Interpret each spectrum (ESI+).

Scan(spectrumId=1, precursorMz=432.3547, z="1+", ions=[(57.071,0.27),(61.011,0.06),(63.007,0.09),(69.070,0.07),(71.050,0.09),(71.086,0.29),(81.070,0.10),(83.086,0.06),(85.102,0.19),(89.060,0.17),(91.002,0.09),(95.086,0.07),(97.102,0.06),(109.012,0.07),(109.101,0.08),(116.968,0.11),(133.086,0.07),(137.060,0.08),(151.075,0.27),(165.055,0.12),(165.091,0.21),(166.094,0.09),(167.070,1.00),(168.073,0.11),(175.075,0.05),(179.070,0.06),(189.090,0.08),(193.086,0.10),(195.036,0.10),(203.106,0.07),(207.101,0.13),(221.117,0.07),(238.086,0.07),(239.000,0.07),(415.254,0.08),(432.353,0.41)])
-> Tentative composition C28H47O3+. What was isolated is the M+1 isotope of that ion. RT = 639 s

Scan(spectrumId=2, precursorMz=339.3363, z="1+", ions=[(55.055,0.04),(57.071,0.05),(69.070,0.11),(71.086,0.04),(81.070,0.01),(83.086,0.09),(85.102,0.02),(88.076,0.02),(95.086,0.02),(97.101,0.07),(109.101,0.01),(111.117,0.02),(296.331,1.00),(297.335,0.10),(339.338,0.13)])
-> Ion formula C21H43N2O+; adduct and structure open. RT = 642 s

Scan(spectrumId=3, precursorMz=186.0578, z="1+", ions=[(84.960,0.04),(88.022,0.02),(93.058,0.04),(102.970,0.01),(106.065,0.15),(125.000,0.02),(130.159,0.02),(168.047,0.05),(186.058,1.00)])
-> Tentative composition C8H12NO2S+. RT = 643 s.
Fragment ions: 88.022 C3H6NS+; 93.058 C6H7N+•; 106.065 C7H8N+; 168.047 C8H10NOS+; 186.058 C8H12NO2S+ precursor

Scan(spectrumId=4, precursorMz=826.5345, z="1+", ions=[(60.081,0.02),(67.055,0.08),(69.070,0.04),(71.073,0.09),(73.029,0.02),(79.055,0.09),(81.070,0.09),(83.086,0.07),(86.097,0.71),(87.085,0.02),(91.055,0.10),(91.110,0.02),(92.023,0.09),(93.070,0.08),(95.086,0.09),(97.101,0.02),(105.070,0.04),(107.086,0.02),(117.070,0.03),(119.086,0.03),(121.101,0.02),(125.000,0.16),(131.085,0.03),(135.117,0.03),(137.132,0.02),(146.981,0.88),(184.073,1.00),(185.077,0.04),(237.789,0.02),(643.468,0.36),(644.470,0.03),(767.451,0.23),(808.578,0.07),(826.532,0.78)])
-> Tentative composition C46H78NNaO8P+. Likely class: Glycerophospholipids. RT = 643 s.
Fragment ions: 67.055 C5H7+; 69.070 C5H9+; 79.055 C6H7+; 81.070 C6H9+; 83.086 C6H11+; 86.097 C5H12N+; 91.055 C7H7+; 93.070 C7H9+; 95.086 C7H11+; 146.981 C2H5NaO4P+; 643.468 C34H69NaO7P+; 826.532 C46H78NNaO8P+ precursor

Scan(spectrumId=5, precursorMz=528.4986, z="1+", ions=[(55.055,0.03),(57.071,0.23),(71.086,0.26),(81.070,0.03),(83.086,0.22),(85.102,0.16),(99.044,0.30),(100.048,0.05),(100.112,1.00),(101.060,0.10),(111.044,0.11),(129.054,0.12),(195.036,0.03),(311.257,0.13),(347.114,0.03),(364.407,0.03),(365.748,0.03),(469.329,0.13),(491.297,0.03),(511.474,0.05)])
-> Ion formula C32H66NO4+; adduct and structure open. Likely class: Fatty Acyls. A better scan would help confirm this. RT = 643 s.
Fragment ions: 57.071 C4H9+; 71.086 C5H11+; 83.086 C6H11+; 85.102 C6H13+; 99.044 C5H7O2+; 101.060 C5H9O2+; 111.044 C6H7O2+; 129.054 C6H9O3+; 511.474 C32H63O4+

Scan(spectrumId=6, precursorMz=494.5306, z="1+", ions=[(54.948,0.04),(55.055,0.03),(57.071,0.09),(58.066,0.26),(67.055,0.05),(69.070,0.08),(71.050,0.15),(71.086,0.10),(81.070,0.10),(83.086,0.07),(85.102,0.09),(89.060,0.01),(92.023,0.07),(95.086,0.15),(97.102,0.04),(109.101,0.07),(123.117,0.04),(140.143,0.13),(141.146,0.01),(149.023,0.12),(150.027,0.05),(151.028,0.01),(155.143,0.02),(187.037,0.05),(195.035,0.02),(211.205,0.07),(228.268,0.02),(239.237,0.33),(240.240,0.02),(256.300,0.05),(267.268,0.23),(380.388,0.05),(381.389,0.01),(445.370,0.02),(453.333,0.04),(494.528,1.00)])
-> Small ions: 155.143 C10H19O+, 123.117 C9H15+, 109.101 C8H13+, 97.102 C7H13+, 95.086 C7H11+, 85.102 C6H13+, 83.086 C6H11+, 81.070 C6H9+, 71.086 C5H11+, 71.050 C4H7O+, 69.070 C5H9+, 67.055 C5H7+. RT = 644 s

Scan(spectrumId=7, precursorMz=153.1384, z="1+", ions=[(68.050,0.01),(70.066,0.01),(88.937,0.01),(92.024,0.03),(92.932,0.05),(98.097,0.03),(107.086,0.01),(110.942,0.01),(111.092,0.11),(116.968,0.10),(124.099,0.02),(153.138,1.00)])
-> Ion formula C9H17N2+; adduct and structure open. RT = 644 s

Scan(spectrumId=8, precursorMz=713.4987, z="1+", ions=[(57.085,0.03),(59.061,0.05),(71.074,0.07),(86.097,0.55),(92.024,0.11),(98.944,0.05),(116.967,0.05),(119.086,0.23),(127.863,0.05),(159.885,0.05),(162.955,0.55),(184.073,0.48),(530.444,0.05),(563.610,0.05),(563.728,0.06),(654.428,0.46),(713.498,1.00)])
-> A weak lead: SM 32:1;O2, C37H75N2O6P, [M+K]+. A better scan would help confirm this. RT = 645 s.
Fragment ions: 59.061 C2H7N2+; 86.097 C5H12N+; 119.086 C9H11+; 654.428 C34H66KNO6P+; 713.498 C37H75KN2O6P+ precursor

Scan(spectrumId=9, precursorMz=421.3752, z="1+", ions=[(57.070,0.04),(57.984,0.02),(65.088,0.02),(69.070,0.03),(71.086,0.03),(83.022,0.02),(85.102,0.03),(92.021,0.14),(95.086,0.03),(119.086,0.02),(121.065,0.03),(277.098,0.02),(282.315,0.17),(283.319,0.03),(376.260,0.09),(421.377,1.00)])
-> Small ions: 121.065 C8H9O+, 119.086 C9H11+, 85.102 C6H13+, 71.086 C5H11+, 69.070 C5H9+, 57.070 C4H9+. RT = 648 s

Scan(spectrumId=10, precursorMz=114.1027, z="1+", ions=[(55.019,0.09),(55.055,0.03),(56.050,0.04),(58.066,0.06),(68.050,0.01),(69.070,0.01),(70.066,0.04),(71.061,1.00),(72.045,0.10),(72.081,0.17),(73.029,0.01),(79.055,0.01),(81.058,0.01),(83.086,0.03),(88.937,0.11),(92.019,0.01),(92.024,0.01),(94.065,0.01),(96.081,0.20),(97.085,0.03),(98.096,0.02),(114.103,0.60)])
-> Likely formula C5H11N3 ([M+H]+, ion C5H12N3+). RT = 649 s.
Fragment ions: 56.050 C3H6N+; 58.066 C3H8N+; 70.066 C4H8N+; 71.061 C3H7N2+; 72.081 C4H10N+; 114.103 C5H12N3+ precursor

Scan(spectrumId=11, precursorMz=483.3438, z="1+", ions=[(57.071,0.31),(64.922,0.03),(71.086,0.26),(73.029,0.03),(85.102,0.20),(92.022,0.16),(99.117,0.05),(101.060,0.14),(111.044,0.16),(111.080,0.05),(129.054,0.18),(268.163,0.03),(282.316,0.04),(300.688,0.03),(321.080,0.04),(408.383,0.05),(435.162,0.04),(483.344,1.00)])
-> Likely formula C29H48O4 ([M+Na]+, ion C29H48NaO4+). Another ion of the same compound would help confirm this. RT = 650 s.
Fragment ions: 57.071 C4H9+; 71.086 C5H11+; 73.029 C3H5O2+; 85.102 C6H13+; 99.117 C7H15+; 101.060 C5H9O2+; 111.044 C6H7O2+; 111.080 C7H11O+; 129.054 C6H9O3+; 483.344 C29H48NaO4+ precursor

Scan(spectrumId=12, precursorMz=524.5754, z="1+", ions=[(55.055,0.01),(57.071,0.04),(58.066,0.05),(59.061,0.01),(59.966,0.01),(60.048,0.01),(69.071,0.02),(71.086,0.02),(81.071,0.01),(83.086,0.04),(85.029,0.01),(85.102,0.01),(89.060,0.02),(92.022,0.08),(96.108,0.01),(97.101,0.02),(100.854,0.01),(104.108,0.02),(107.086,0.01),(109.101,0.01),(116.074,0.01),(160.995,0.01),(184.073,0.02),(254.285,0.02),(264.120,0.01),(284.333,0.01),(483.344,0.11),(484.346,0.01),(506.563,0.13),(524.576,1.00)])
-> Ion formula C35H74NO+; adduct and structure open. A better scan would help confirm this. RT = 651 s

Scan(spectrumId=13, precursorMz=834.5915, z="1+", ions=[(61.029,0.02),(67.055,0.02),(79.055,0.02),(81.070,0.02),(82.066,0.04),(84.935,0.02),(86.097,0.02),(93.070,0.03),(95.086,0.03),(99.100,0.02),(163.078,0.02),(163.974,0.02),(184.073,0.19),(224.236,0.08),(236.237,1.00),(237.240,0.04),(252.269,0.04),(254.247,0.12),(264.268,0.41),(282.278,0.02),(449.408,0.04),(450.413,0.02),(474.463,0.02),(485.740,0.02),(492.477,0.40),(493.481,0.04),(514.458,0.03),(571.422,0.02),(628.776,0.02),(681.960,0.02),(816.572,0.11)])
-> Ion formula C44H84NO13+; adduct and structure open. RT = 651 s

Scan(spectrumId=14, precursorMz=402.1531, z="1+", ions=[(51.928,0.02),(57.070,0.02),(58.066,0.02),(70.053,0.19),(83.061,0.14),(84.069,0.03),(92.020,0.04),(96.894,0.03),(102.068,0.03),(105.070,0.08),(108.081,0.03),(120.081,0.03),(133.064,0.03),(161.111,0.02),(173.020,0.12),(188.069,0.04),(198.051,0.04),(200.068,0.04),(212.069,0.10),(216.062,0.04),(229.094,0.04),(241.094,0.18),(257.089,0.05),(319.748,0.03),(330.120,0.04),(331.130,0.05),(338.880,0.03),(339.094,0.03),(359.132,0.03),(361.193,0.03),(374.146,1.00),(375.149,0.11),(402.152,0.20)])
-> Small ions: 105.070 C8H9+, 83.061 C4H7N2+. RT = 653 s

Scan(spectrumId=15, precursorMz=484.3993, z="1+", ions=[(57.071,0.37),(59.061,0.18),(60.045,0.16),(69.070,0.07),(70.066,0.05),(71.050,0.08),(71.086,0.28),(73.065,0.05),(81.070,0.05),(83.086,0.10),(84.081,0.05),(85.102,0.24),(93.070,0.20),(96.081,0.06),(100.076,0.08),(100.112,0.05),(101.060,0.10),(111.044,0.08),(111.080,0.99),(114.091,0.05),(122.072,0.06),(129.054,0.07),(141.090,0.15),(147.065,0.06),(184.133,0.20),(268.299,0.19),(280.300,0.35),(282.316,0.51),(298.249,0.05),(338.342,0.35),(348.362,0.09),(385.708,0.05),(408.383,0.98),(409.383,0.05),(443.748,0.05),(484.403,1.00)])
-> Small ions: 114.091 C6H12NO+, 111.080 C7H11O+, 111.044 C6H7O2+, 101.060 C5H9O2+, 100.112 C6H14N+, 100.076 C5H10NO+, 96.081 C6H10N+, 93.070 C7H9+, 85.102 C6H13+, 83.086 C6H11+, 81.070 C6H9+, 73.065 C4H9O+, 71.086 C5H11+, 71.050 C4H7O+, 70.066 C4H8N+, 69.070 C5H9+, 59.061 C2H7N2+. RT = 654 s

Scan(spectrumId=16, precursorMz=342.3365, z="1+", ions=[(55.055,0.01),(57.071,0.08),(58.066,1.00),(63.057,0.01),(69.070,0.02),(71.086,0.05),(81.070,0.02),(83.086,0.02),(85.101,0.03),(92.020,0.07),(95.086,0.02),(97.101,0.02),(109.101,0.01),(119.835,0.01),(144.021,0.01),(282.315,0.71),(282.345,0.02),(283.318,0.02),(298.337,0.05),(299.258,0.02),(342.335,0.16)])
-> Likely formula C21H43NO2 ([M+H]+, ion C21H44NO2+). RT = 656 s.
Fragment ions: 57.071 C4H9+; 58.066 C3H8N+; 71.086 C5H11+; 342.335 C21H44NO2+ precursor

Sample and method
Species: Homo sapiens
Mass spectrometer: Q-Exactive MS
Study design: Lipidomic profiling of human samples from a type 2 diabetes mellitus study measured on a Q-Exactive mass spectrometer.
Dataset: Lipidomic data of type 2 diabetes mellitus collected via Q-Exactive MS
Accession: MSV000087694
